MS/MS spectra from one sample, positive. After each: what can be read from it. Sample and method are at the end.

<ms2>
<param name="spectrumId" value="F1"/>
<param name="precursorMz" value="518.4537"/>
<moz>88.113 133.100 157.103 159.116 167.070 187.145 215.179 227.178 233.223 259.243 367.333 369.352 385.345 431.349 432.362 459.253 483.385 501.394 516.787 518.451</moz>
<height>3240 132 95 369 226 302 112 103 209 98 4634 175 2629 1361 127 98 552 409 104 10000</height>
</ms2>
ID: Formula candidates: C33H60NO3+, score 0.63. The first would be C33H59NO3 as [M+H]+. Under C33H60NO3+: assigned ions: 431.349 C28H47O3+, 385.345 C27H45O+, 167.070 C9H11O3+, 159.116 C12H15+, 88.113 C5H14N+. Eluted at 5.5 min.

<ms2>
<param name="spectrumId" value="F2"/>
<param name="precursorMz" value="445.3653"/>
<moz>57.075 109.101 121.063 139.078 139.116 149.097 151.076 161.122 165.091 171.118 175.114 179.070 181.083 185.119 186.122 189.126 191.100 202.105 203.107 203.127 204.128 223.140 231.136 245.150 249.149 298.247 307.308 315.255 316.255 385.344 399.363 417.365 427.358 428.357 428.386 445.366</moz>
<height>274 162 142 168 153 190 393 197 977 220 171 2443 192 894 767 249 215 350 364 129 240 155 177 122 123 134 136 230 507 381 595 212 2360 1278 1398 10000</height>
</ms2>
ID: Likely formula C29H48O3 ([M+H]+, ion C29H49O3+). Estimated probability 0.77. Eluted at 5.5 min.
Annotated peaks: 109.101 C8H13+; 149.097 C10H13O+; 151.076 C9H11O2+; 165.091 C10H13O2+; 179.070 C10H11O3+; 185.119 C10H17O3+; 203.107 C13H15O2+; 231.136 C15H19O2+; 249.149 C15H21O3+; 385.344 C27H45O+; 399.363 C28H47O+; 427.358 C29H47O2+; 445.366 C29H49O3+ precursor
Ranked candidates for C29H48O3 [M+H]+: b-hydroxy-4b-methyl-5a-cholest-7-ene-4a-carboxylate, CC(C)CCCC(C)C1CCC2C3=CCC4C(C)(CCC(O)C4(C)C(=O)O)C3CCC21C (23%); CC(=O)Oc1cc(C)c2c(c1)CCC(C)(CCCC(C)CCCC(C)CCCC(C)C)O2 (22%); Cc1c(C)c2c(c(C)c1O)C(=O)CC(C)(CCCC(C)CCCC(C)CCCC(C)C)O2 (5%); something else (50%)

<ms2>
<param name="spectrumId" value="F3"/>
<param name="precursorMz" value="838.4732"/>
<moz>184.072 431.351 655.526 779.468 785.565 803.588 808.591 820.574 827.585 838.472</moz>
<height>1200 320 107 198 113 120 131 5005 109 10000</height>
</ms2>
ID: Tentative composition C48H69KN3O7+. Another ion of the same compound would help confirm this. Eluted at 5.4 min.

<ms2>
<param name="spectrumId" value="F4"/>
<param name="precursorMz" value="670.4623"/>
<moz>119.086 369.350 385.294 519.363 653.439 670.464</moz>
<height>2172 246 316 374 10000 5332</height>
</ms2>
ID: Likely formula C40H60O7 ([M+NH4]+, ion C40H64NO7+). Estimated probability 0.79. Eluted at 5.5 min.
Annotated peaks: 119.086 C9H11+; 653.439 C40H61O7+; 670.464 C40H64NO7+ precursor
Ranked candidates for C40H60O7 [M+NH4]+: CCCCCCCCCCCCCCCCCC(=O)OCC(O)C1OC(c2ccc(C)cc2)OC2COC(c3ccc(C)cc3)OC21 (30%); CCCCCCCCCCCCCCCCCC(=O)OCC(O)C1OC(c2ccc(C)c(C)c2)OC2COC(c3ccccc3)OC21 (in silico) (3%); CCCCCCCCCCCCCCCC(=O)OCC(O)C1OC(c2ccc(CC)cc2)OC2COC(c3ccc(CC)cc3)OC21 (in silico) (3%); something else (64%)

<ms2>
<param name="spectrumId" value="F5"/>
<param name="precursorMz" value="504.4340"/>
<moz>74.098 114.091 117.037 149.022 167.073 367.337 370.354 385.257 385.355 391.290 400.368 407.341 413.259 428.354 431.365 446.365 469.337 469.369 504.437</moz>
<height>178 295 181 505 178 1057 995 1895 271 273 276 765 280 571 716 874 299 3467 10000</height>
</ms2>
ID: The ion is C30H59NNaO3+. Another ion of the same compound would help confirm this. Eluted at 5.5 min.

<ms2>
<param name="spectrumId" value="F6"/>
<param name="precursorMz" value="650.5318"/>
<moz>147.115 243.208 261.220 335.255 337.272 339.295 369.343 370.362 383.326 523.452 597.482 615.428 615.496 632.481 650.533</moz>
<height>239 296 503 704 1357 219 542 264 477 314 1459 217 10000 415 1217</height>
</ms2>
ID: Likely formula C39H68O6 ([M+NH4]+, ion C39H72NO6+). Estimated probability 0.87. Eluted at 5.5 min.
Annotated peaks: 261.220 C18H29O+; 337.272 C21H37O3+; 615.496 C39H67O5+; 650.533 C39H72NO6+ precursor

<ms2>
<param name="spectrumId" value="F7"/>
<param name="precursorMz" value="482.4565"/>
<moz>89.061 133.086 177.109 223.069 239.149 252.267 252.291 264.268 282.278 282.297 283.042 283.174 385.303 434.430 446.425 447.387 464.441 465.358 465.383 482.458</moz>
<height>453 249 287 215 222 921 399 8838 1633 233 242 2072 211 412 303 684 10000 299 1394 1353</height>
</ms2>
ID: The ion is C30H60NO3+. This scan alone may not settle the call. Eluted at 5.5 min.

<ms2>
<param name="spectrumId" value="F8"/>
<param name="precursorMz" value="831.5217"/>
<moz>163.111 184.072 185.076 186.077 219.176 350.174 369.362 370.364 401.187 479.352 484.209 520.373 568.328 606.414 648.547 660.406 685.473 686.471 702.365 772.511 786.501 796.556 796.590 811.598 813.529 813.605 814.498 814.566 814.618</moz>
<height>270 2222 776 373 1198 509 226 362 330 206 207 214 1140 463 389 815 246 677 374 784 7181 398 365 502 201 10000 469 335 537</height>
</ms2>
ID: Tentative composition C46H81KO8P+. Another ion of the same compound would help confirm this. Estimated probability 0.54. Eluted at 5.4 min.
Annotated peaks: 219.176 C15H23O+

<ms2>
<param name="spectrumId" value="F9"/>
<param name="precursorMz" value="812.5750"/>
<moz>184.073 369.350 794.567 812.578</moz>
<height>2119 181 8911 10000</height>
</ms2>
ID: Tentative composition C45H83NO9P+. Eluted at 5.3 min.
Annotated peaks: 184.073 C5H15NO4P+; 794.567 C45H81NO8P+; 812.578 C45H83NO9P+ precursor

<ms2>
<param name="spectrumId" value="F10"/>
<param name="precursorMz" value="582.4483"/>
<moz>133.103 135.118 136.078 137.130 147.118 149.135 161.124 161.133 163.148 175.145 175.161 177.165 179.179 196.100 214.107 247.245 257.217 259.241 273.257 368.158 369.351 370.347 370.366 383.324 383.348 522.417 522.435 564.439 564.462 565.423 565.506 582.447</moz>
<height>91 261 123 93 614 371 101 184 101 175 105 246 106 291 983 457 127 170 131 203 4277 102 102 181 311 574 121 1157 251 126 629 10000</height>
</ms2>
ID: Tentative composition C37H60NO4+. Another ion of the same compound would help confirm this. Estimated probability 0.74. Eluted at 5.6 min.
Annotated peaks: 135.118 C10H15+; 147.118 C11H15+; 161.133 C12H17+; 177.165 C13H21+; 214.107 C10H16NO4+; 369.351 C27H45+; 564.439 C37H58NO3+; 582.447 C37H60NO4+ precursor

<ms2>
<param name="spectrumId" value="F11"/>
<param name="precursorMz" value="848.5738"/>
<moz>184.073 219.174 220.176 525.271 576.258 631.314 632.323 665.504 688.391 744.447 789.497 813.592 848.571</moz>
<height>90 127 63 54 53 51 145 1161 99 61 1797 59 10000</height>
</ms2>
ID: The ion is C46H84NNaO9P+. Eluted at 5.3 min.

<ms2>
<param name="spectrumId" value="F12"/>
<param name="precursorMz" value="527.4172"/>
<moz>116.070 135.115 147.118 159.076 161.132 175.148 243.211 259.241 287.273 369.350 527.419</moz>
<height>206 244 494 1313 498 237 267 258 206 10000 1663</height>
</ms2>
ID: Tentative composition C33H55N2O3+. Estimated probability 0.58. Eluted at 5.4 min.
Annotated peaks: 147.118 C11H15+; 159.076 C6H11N2O3+; 161.132 C12H17+; 527.419 C33H55N2O3+ precursor

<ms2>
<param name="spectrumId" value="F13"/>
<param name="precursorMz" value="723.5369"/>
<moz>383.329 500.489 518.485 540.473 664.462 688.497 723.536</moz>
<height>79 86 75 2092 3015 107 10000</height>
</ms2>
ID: The ion is C39H77N2NaO6P+. Eluted at 5.3 min.

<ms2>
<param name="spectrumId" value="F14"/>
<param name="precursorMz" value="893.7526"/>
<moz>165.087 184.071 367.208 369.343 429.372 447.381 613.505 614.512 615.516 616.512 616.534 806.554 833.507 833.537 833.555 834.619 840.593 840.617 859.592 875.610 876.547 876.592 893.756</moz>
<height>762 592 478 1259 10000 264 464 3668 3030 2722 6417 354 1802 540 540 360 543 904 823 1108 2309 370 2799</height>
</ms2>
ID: Tentative composition C58H101O6+. This scan alone may not settle the call. Eluted at 5.6 min.

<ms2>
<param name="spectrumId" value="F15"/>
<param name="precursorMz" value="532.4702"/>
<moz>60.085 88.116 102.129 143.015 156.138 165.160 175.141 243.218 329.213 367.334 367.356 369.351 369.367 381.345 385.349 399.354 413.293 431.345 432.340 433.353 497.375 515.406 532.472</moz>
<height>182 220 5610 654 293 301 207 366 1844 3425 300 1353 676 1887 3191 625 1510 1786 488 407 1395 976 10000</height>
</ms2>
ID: Tentative composition C34H62NO3+. This scan alone may not settle the call. Eluted at 5.5 min.

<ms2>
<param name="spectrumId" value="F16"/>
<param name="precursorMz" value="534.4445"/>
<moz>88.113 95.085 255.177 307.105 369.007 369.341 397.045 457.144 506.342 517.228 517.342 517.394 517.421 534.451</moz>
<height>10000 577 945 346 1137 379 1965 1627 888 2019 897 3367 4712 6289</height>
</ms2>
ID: Precursor loses NH3 to 517.421. Low-mass fragments fit 88.113 C5H14N+. Eluted at 5.6 min.

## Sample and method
Source: Rattus norvegicus
Feeding state: Fed
Genotype: low capacity runner
Method: reversed phase LC-QTOF
Material: plasma
Time: 52 weeks of diet
Treatment: ad libitum feeding
Study: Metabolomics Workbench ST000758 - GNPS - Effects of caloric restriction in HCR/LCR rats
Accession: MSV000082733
